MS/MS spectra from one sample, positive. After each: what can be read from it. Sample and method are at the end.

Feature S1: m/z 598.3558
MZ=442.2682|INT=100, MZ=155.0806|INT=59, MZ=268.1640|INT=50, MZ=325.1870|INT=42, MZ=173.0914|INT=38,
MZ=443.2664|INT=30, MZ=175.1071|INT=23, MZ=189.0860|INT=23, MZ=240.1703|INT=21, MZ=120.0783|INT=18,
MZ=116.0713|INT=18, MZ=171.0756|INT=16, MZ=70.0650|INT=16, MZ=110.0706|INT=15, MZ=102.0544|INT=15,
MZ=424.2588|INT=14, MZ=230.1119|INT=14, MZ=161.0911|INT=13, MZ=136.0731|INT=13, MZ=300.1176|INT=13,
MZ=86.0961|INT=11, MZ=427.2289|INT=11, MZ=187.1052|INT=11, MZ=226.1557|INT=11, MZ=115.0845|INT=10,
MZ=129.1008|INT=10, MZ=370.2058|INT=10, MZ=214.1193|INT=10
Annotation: Ion C27H48N7O8+, likely [M+H]+ of C27H47N7O8; structure open. A better scan would help confirm this. Confidence 0.71. Retention time: 3.5 min.

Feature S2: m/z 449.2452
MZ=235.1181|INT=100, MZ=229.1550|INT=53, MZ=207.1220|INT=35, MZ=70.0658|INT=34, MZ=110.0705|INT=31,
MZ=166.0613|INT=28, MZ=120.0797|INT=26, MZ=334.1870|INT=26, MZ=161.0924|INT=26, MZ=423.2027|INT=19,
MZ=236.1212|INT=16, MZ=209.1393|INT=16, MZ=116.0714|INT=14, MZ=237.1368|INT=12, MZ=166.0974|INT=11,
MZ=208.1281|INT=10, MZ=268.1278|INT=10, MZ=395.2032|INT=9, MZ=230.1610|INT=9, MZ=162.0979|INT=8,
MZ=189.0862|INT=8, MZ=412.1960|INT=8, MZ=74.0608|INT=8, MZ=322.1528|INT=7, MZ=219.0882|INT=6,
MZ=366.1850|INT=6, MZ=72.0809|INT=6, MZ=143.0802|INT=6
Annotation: Probably not a sample metabolite as such: magnesium adduct ion, MgC17H37N4O8+. Confidence 0.81. Retention time: 3.6 min.

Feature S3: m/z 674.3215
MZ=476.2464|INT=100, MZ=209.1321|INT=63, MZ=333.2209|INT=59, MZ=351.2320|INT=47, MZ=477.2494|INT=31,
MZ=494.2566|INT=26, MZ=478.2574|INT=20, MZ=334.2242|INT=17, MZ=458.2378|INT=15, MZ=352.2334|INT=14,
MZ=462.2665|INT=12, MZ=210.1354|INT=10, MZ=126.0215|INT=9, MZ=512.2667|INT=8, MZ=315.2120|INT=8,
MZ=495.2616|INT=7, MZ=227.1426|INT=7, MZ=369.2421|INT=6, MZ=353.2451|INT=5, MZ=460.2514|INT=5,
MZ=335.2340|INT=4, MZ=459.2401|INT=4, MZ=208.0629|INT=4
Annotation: Losses from the precursor: C6H12O6 to 494.2566. Fragments: 478.2574 C29H36NO5+, 458.2378 C22H36NO9+, 351.2320 C24H31O2+, 333.2209 C24H29O+, 209.1321 C16H17+, 126.0215 C2H8NO3S+. Best ion formula, uncertain: C32H52NO12S+. Confidence 0.59. Retention time: 4.0 min.
Chance of each structure for C32H51NO12S [M+H]+: 0.08 CC(CCC(=O)NCCS(=O)(=O)O)C1CCC2C3C(O)CC4=CC(=O)CCC4(C)C3CC(OC3OC(CO)C(O)C(O)C3O)C12C (in silico); 0.04 CC(CCC(=O)NCCS(=O)(=O)O)C1CCC2C3C(OC4OC(CO)C(O)C(O)C4O)CC4=CC(=O)CCC4(C)C3CC(O)C12C (in silico); 0.88 none of these

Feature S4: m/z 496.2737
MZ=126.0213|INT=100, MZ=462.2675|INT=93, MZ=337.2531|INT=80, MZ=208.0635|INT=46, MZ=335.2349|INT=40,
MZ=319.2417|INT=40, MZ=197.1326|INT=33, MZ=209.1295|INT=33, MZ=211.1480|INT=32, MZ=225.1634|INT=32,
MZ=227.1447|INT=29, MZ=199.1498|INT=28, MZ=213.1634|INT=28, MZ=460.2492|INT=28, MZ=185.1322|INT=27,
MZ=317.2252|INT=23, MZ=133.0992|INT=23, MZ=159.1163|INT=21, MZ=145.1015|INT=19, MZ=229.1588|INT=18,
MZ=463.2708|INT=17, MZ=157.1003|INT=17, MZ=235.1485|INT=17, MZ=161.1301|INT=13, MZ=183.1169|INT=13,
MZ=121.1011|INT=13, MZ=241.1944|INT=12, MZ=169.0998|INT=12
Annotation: Peaks explained: 208.0635 C7H14NO4S+, 126.0213 C2H8NO3S+. Ion C26H42NO6S+, likely [M+H-H2O]+ of C26H43NO7S; structure open. Class: Steroids and steroid derivatives. Confidence 0.76. Retention time: 4.1 min.
Chance of each structure: 0.10 CC(CCC(=O)NCCS(=O)(=O)O)C1CCC2C3=CCC4CC(O)CCC4(C)C3=CC(O)C21C as [M+H]+ (in silico); 0.09 CC(CCC(=O)NCCS(=O)(=O)O)C1CCC2C3C(O)CC4CC(=O)CCC4(C)C3CC(O)C12C as [M+H-H2O]+; 0.81 none of these

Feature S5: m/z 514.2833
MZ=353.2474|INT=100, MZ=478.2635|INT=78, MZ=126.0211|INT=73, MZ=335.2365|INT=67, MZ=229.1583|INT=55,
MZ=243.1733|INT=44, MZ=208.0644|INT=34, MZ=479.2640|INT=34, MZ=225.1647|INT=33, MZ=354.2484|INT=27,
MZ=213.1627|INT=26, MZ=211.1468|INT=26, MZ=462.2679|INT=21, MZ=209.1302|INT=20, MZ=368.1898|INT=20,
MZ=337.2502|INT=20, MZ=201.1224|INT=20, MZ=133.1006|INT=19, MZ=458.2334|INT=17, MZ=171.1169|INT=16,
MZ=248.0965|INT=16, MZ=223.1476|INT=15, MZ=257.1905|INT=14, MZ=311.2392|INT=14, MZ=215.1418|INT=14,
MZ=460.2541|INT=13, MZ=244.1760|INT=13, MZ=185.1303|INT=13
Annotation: Losses from the precursor: 2 H2O to 478.2635. Fragments: 478.2635 C26H40NO5S+, 353.2474 C24H33O2+, 335.2365 C24H31O+, 243.1733 C17H23O+, 229.1583 C16H21O+, 126.0211 C2H8NO3S+. Tentatively CC(CCC(=O)NCCS(=O)(=O)O)C1CCC2C3C(O)CC4CC(=O)CCC4(C)C3CC(O)C12C or a related isomer (C26H43NO7S, [M+H]+). Class: Steroids and steroid derivatives. Confidence 0.69. Retention time: 4.1 min.

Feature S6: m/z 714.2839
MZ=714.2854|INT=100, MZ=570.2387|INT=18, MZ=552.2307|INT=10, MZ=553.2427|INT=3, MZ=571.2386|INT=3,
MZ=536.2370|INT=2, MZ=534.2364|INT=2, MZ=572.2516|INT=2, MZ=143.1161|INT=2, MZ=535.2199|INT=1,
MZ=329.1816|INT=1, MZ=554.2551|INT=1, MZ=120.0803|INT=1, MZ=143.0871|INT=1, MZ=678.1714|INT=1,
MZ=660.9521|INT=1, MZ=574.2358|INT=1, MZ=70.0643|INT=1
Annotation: Losses from the precursor: C6H10O5 to 552.2307. Low-mass fragments fit 120.0803 C8H10N+, 70.0643 C4H8N+. Formula: undetermined. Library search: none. Retention time: 4.1 min.

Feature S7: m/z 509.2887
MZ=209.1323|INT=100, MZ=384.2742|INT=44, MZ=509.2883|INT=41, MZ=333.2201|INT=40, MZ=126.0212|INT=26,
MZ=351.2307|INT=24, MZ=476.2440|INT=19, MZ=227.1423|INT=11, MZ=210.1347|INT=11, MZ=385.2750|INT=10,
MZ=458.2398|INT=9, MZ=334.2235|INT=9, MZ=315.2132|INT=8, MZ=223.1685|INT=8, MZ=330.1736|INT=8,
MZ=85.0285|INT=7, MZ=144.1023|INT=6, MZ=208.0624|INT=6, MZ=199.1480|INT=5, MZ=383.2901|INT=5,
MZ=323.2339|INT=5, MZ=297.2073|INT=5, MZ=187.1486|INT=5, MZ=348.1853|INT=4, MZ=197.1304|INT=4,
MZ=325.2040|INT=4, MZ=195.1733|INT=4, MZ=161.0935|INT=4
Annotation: Ion C23H45N2O8S+, likely [M+H]+ of C23H44N2O8S; structure open. A better scan would help confirm this. Confidence 0.86. Retention time: 4.1 min.
Chance of each structure for C23H44N2O8S [M+H]+: 0.18 C[N+](C)(C)CC(CC(=O)[O-])OC(=O)CCCCCCCCCCCCC(=O)NCCS(=O)(=O)O (in silico); 0.82 none of these

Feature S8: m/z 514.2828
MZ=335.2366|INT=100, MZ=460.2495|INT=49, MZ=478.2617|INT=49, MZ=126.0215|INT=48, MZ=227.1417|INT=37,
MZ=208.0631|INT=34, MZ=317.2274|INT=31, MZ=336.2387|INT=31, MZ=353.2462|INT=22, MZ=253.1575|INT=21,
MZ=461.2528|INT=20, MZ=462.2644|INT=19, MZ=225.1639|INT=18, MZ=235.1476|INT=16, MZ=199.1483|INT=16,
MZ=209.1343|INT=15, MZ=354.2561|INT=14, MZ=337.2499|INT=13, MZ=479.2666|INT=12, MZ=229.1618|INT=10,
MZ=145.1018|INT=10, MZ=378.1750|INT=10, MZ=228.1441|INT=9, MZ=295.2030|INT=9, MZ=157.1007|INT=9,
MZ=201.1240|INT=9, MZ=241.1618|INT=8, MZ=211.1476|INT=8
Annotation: Losses from the precursor: 2 H2O to 478.2617, 3 H2O to 460.2495. Peaks explained: 460.2495 C26H38NO4S+, 335.2366 C24H31O+. Tentatively 7-oxo-taurodeoxycholate, CC(CCC(=O)NCCS(=O)(=O)O)C1CCC2C3C(=O)CC4CC(O)CCC4(C)C3CC(O)C12C (C26H43NO7S, [M+H]+). Class: Steroids and steroid derivatives. Confidence 0.52. Retention time: 4.2 min.
Chance of each structure for C26H43NO7S [M+H]+: 0.52 7-oxo-taurodeoxycholate, CC(CCC(=O)NCCS(=O)(=O)O)C1CCC2C3C(=O)CC4CC(O)CCC4(C)C3CC(O)C12C; 0.48 none of these

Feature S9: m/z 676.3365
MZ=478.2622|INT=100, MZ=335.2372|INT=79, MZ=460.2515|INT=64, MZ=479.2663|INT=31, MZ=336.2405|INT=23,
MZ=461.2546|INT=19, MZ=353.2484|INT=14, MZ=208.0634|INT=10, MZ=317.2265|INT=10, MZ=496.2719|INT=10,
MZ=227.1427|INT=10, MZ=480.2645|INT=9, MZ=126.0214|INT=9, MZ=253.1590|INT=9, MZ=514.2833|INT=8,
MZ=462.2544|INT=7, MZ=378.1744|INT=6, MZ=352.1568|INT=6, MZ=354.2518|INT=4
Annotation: Assigned ions: 460.2515 C22H38NO9+, 335.2372 C24H31O+, 208.0634 C7H14NO4S+. Ion C32H54NO12S+, likely [M+H]+ of C32H53NO12S; structure open. Class: Steroids and steroid derivatives. Confidence 0.83. Retention time: 4.2 min.

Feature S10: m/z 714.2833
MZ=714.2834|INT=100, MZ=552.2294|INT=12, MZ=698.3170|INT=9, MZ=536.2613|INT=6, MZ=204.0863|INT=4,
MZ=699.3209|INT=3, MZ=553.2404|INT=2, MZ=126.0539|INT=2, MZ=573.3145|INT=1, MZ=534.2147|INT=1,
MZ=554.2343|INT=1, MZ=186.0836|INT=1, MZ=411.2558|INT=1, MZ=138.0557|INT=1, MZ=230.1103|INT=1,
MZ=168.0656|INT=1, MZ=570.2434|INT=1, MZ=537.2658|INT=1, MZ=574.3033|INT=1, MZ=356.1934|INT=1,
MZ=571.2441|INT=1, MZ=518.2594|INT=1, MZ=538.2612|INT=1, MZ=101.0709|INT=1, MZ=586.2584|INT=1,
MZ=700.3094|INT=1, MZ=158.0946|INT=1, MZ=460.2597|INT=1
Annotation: Losses from the precursor: C6H10O5 to 552.2294. Low-mass fragments fit 168.0656 C8H10NO3+, 101.0709 C4H9N2O+. Formula: undetermined. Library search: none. Retention time: 4.2 min.

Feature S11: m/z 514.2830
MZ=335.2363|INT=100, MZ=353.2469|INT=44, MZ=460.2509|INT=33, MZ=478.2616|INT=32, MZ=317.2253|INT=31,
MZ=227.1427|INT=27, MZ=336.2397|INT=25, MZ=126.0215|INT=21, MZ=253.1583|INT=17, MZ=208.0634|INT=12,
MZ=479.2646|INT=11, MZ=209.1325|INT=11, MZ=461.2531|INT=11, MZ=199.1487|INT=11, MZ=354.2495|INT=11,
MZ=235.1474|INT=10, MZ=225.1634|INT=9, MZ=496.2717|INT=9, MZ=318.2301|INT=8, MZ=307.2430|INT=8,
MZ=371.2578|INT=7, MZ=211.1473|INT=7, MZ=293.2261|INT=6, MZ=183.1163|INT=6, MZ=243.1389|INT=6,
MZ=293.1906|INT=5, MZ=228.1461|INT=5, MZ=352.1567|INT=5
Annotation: Losses from the precursor: 2 H2O to 478.2616, 3 H2O to 460.2509. Fragments: 460.2509 C26H38NO4S+, 353.2469 C24H33O2+, 335.2363 C24H31O+. Likely 7-oxo-taurodeoxycholate, CC(CCC(=O)NCCS(=O)(=O)O)C1CCC2C3C(=O)CC4CC(O)CCC4(C)C3CC(O)C12C (C26H43NO7S, [M+H]+). Class: Steroids and steroid derivatives. Confidence 0.70. Retention time: 4.2 min.
Chance of each structure for C26H43NO7S [M+H]+: 0.70 7-oxo-taurodeoxycholate, CC(CCC(=O)NCCS(=O)(=O)O)C1CCC2C3C(=O)CC4CC(O)CCC4(C)C3CC(O)C12C; 0.30 none of these

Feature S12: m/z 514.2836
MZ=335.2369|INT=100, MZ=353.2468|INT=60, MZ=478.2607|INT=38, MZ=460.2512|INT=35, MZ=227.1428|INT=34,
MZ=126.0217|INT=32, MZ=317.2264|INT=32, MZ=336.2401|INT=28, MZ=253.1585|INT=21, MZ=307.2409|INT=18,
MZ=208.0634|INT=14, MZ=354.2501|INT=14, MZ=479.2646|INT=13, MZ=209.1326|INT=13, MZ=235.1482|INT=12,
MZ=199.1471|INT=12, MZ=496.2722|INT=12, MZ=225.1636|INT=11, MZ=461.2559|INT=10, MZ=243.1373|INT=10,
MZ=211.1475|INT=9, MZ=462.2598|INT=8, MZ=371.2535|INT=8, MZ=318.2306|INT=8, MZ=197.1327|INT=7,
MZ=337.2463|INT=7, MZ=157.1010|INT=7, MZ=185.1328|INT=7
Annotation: Losses from the precursor: H2O to 496.2722, 2 H2O to 478.2607, 3 H2O to 460.2512. Main product ions: 478.2607 C26H40NO5S+, 460.2512 C26H38NO4S+, 353.2468 C24H33O2+, 335.2369 C24H31O+. Likely 7-oxo-taurodeoxycholate, CC(CCC(=O)NCCS(=O)(=O)O)C1CCC2C3C(=O)CC4CC(O)CCC4(C)C3CC(O)C12C (C26H43NO7S, [M+H]+). Confidence 0.70. Retention time: 4.2 min.
Chance of each structure for C26H43NO7S [M+H]+: 0.70 7-oxo-taurodeoxycholate, CC(CCC(=O)NCCS(=O)(=O)O)C1CCC2C3C(=O)CC4CC(O)CCC4(C)C3CC(O)C12C; 0.30 none of these

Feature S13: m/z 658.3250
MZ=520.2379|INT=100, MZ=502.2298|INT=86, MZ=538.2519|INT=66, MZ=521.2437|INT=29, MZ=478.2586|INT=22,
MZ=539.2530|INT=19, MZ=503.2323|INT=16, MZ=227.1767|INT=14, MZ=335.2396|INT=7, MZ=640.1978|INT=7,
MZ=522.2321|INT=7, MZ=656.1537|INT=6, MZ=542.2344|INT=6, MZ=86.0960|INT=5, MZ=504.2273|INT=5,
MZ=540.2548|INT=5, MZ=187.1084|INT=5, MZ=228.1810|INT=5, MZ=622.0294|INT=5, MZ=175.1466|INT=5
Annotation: Losses from the precursor: C6H12O6 to 478.2586. The ion is C32H52NO11S+. A better scan would help confirm this. Retention time: 4.4 min.

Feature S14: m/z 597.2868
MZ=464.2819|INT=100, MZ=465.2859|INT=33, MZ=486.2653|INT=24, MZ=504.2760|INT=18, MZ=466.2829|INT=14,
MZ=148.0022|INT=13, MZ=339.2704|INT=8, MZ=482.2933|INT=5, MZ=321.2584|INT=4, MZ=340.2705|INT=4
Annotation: Peaks explained: 482.2933 C23H48NO5S2+, 466.2829 C22H44NO7S+, 464.2819 C22H42NO9+, 339.2704 C21H39OS+. [M+NH4]+ of C26H45NO9S2; probably taurodeoxycholic acid 3-sulfate, CC(CCC(=O)NCCS(=O)(=O)O)C1CCC2C3CCC4CC(OS(=O)(=O)O)CCC4(C)C3CC(O)C12C or a near isomer. Class: Steroids and steroid derivatives. Confidence 0.80. Retention time: 4.4 min.
Chance of each structure for C26H45NO9S2 [M+NH4]+: 0.46 taurodeoxycholic acid 3-sulfate, CC(CCC(=O)NCCS(=O)(=O)O)C1CCC2C3CCC4CC(OS(=O)(=O)O)CCC4(C)C3CC(O)C12C; 0.21 Taurochenodeoxycholic acid 3-sulfate, CC(CCC(=O)NCCS(=O)(=O)O)C1CCC2C3C(O)CC4CC(OS(=O)(=O)O)CCC4(C)C3CCC12C; 0.04 Taurochenodeoxycholic acid 7-sulfate, CC(CCC(=O)NCCS(=O)(=O)O)C1CCC2C3C(OS(=O)(=O)O)CC4CC(O)CCC4(C)C3CCC12C; 0.29 none of these

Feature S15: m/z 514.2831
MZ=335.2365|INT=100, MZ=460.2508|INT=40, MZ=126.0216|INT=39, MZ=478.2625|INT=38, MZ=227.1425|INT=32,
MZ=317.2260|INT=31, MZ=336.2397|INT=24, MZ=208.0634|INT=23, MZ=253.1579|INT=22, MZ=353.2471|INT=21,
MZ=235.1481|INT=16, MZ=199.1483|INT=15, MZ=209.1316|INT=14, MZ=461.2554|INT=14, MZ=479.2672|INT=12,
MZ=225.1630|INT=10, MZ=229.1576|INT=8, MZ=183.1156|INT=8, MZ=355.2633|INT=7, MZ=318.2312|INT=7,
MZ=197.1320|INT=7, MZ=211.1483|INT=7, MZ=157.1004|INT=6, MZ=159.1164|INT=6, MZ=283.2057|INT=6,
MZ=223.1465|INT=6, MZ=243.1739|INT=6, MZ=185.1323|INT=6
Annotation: Losses from the precursor: 2 H2O to 478.2625, 3 H2O to 460.2508. Fragments: 478.2625 C26H40NO5S+, 460.2508 C26H38NO4S+, 335.2365 C24H31O+, 126.0216 C2H8NO3S+. Tentatively 7-oxo-taurodeoxycholate, CC(CCC(=O)NCCS(=O)(=O)O)C1CCC2C3C(=O)CC4CC(O)CCC4(C)C3CC(O)C12C (C26H43NO7S, [M+H]+). Class: Steroids and steroid derivatives. Confidence 0.53. Retention time: 4.5 min.
Chance of each structure for C26H43NO7S [M+H]+: 0.53 7-oxo-taurodeoxycholate, CC(CCC(=O)NCCS(=O)(=O)O)C1CCC2C3C(=O)CC4CC(O)CCC4(C)C3CC(O)C12C; 0.47 none of these

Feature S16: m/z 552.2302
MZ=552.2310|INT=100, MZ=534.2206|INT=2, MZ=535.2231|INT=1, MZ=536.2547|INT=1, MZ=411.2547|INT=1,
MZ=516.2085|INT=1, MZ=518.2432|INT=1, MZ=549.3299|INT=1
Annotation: Losses from the precursor: H2O to 534.2206, H2S to 518.2432, 2 H2O to 516.2085. Formula: undetermined. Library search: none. Retention time: 4.5 min.

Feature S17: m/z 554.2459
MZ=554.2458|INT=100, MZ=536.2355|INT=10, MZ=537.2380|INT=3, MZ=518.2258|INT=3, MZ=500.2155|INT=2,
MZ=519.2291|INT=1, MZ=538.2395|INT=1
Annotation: Losses from the precursor: H2O to 536.2355, 2 H2O to 518.2258, 3 H2O to 500.2155. Candidate ion formulas, none certain: C34H37NO4P+ (73% of fragment height). Top candidate: [M+H]+ of C34H36NO4P. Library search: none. Retention time: 4.5 min.

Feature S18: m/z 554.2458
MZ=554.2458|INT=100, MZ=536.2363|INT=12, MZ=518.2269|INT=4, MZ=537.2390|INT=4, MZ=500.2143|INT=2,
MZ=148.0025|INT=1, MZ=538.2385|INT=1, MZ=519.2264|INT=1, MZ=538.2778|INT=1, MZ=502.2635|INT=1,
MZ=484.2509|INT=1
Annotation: Losses from the precursor: H2O to 536.2363, 3 H2O to 500.2143. Formula: undetermined. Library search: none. Retention time: 4.6 min.

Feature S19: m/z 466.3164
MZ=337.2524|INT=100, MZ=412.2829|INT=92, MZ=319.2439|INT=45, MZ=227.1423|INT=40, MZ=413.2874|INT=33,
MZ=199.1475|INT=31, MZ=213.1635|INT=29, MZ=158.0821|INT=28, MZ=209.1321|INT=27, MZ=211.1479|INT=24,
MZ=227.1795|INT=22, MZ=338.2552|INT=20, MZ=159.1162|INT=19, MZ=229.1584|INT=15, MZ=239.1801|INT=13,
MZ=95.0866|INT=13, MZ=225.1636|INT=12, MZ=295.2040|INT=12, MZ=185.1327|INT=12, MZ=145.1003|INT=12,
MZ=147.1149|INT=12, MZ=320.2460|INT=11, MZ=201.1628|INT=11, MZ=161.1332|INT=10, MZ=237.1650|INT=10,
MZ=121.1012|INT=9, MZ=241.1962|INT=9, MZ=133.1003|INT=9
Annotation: Losses from the precursor: 3 H2O to 412.2829. Fragments: 412.2829 C26H38NO3+, 337.2524 C24H33O+, 227.1423 C16H19O+, 213.1635 C16H21+, 209.1321 C16H17+, 199.1475 C15H19+. Likely glycocholic acid, CC(CCC(=O)NCC(=O)O)C1CCC2C3C(O)CC4CC(O)CCC4(C)C3CC(O)C12C (C26H43NO6, [M+H]+). Class: Steroids and steroid derivatives. Confidence 0.88. Retention time: 4.9 min.
Chance of each structure for C26H43NO6 [M+H]+: 0.88 glycocholic acid, CC(CCC(=O)NCC(=O)O)C1CCC2C3C(O)CC4CC(O)CCC4(C)C3CC(O)C12C; 0.12 none of these

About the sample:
Organism or sample type: Acinonyx jubatus
MS platform: maXis
Preparation in this study: Dried stool extracted with 50% methanol, homogenized, centrifuged; UHPLC Kinetex C18 with water/acetonitrile 0.1% formic acid gradient; maXis Q-TOF, positive ESI, data-dependent MS/MS.
Treatment: pre-transition diet
Material: feces
Health: healthy
Dataset: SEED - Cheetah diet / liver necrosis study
